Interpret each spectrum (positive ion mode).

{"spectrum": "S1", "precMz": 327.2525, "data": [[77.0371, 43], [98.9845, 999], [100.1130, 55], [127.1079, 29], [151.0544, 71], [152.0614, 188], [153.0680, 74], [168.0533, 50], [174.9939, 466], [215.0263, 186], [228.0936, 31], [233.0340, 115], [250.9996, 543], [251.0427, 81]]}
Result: Tentative composition C19H35O4+. The call may need more than this one scan. Elutes at 353 s.

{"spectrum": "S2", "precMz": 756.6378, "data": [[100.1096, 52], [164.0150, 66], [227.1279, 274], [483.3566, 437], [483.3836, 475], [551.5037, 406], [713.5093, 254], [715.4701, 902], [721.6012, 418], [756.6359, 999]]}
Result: Composition C44H86NO8+; not identified further. This scan alone may not settle the call. Elutes at 453 s.

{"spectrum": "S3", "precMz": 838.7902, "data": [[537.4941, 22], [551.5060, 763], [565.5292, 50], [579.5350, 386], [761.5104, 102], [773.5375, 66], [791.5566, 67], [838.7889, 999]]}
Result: Tentative composition C52H104NO6+. Elutes at 639 s.
Peaks: 838.7889 C52H104NO6+ (precursor); 579.5350 C37H71O4+; 551.5060 C35H67O4+

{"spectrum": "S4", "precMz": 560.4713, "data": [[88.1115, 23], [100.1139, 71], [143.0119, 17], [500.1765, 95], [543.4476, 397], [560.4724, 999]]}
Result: Tentative composition C32H66NO4S+. Confidence 0.51. Elutes at 467 s.
Peaks: 560.4724 C32H66NO4S+ (precursor); 543.4476 C32H63O4S+; 88.1115 C5H14N+

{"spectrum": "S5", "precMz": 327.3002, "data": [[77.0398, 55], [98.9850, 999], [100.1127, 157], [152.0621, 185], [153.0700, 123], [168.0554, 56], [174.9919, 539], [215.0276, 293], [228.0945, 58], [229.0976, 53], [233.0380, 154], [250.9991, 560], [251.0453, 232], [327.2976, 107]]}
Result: Fragments with one fitting formula: 100.1127 C6H14N+, 77.0398 C6H5+. Elutes at 132 s.

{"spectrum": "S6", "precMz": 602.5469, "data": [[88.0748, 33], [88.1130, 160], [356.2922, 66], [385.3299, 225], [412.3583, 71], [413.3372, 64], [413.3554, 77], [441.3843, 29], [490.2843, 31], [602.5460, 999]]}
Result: Likely the lipid Cer 37:1;O2 (C37H73NO3, [M+Na]+). Another ion of the same compound would help confirm this. Confidence 0.75. Elutes at 462 s.
Peaks: 602.5460 C37H73NNaO3+ (precursor); 88.1130 C5H14N+; 88.0748 C4H10NO+

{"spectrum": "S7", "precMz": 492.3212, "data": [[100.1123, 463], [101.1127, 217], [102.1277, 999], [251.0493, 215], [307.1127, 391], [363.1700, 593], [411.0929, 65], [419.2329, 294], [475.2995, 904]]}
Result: Tentative formulas, best first: C28H47NO4P+ (77% of fragment height); C30H42N3O3+ (77% of fragment height). If right, neutral C28H46NO4P, [M+H]+. Assuming C28H47NO4P+: peaks explained: 475.2995 C28H44O4P+, 419.2329 C24H36O4P+, 363.1700 C20H28O4P+, 102.1277 C6H16N+, 100.1123 C6H14N+. Elutes at 255 s.

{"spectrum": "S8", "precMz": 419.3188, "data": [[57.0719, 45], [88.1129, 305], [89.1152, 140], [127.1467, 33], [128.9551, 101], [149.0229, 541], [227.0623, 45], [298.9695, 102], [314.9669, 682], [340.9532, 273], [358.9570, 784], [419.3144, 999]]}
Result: Tentative composition C26H43O4+. This scan alone may not settle the call. Elutes at 864 s.

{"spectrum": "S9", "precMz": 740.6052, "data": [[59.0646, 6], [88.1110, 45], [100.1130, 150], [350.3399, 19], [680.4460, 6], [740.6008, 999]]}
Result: Fragments with one fitting formula: 100.1130 C6H14N+, 88.1110 C5H14N+. Tentative formulas, best first: C43H82NO8+ (83% of fragment height). Elutes at 335 s.

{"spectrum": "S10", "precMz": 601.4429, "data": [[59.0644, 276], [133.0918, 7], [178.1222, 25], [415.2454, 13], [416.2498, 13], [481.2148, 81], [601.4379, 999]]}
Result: Tentative composition C32H61N2O8+. Another ion of the same compound would help confirm this. Elutes at 160 s.

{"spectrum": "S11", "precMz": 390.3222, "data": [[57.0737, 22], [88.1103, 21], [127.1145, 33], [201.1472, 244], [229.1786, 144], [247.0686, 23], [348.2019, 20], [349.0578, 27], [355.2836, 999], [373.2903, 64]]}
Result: Tentative formulas, best first: C21H44NO5+ (41% of fragment height). Assuming C21H44NO5+: peaks explained: 355.2836 C21H39O4+, 229.1786 C13H25O3+. Elutes at 172 s.

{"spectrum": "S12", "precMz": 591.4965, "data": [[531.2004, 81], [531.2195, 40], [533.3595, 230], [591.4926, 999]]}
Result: Composition C35H68NaO5+; not identified further. Another ion of the same compound would help confirm this. Elutes at 476 s.

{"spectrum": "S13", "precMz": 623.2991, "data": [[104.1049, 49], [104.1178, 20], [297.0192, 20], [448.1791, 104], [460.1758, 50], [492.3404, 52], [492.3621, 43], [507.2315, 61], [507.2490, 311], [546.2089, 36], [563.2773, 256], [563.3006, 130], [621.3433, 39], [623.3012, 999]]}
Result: Mass differences fit C2H4O2 to 563.2773. Fragments with one fitting formula: 104.1178 C4H14N3+. Elutes at 113 s.

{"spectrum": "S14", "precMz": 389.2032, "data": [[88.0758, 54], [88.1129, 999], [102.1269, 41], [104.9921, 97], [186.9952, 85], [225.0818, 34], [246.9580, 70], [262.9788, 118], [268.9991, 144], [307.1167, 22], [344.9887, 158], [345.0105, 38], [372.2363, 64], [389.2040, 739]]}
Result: Fragments with one fitting formula: 88.1129 C5H14N+, 88.0758 C4H10NO+. Elutes at 21 s.

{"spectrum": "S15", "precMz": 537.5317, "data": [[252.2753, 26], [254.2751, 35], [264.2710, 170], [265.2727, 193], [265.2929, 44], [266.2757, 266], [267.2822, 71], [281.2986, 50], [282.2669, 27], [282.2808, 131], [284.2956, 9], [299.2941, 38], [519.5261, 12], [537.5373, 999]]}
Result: Tentative composition C34H69N2O2+. This scan alone may not settle the call. Elutes at 426 s.

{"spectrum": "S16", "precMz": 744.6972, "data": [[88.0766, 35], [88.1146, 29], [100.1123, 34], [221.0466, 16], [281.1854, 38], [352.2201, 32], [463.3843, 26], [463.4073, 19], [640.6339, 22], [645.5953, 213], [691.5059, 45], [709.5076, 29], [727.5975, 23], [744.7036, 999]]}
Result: Fragments with one fitting formula: 100.1123 C6H14N+, 88.0766 C4H10NO+. Tentative formulas, best first: C47H90N3O3+ (55% of fragment height). Elutes at 550 s.

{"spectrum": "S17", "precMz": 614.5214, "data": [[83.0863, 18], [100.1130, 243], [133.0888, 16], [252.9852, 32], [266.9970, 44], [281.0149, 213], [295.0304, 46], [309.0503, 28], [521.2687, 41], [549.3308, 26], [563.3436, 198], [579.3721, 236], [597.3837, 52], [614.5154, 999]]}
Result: Fragments with one fitting formula: 100.1130 C6H14N+, 83.0863 C6H11+. Elutes at 638 s.

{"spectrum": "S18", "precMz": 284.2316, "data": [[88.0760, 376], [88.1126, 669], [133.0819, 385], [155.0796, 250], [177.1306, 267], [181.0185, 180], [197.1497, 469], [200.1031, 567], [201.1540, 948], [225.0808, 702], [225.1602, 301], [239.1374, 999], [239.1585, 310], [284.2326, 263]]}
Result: Fragments with one fitting formula: 88.1126 C5H14N+, 88.0760 C4H10NO+. Elutes at 400 s.

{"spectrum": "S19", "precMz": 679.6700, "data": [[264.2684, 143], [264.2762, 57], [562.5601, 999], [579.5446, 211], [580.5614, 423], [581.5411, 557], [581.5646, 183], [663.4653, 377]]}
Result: A weak lead: Cer 43:2;O2, C43H83NO3, [M+NH4]+. Confidence 0.57. Elutes at 463 s.
Peaks: 579.5446 C36H71N2O3+; 562.5601 C37H72NO2+; 264.2684 C18H34N+

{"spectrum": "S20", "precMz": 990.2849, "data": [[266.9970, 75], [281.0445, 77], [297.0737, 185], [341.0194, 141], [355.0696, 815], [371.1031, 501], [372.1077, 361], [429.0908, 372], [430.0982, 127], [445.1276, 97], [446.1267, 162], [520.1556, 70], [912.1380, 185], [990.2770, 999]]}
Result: Likely siloxane background ion. Confidence 0.95. Elutes at 612 s.

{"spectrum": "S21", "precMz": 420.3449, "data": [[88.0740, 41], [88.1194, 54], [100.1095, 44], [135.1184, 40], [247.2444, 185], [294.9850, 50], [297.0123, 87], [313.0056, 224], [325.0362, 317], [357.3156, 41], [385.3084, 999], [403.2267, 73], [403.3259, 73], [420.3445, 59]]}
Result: Tentative composition C26H46NO3+. This scan alone may not settle the call. Confidence 0.90. Elutes at 151 s.
Peaks: 420.3445 C26H46NO3+ (precursor); 385.3084 C26H41O2+; 357.3156 C25H41O+

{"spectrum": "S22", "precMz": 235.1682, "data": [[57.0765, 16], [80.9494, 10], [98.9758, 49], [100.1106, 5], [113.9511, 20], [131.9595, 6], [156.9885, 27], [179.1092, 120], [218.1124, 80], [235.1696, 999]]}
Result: Tentative composition C15H23O2+. The call may need more than this one scan. Elutes at 696 s.

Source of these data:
This injection: run type: standard; material: lipid standards; method: reversed-phase LC-MS, positive mode, QTOF
Dataset: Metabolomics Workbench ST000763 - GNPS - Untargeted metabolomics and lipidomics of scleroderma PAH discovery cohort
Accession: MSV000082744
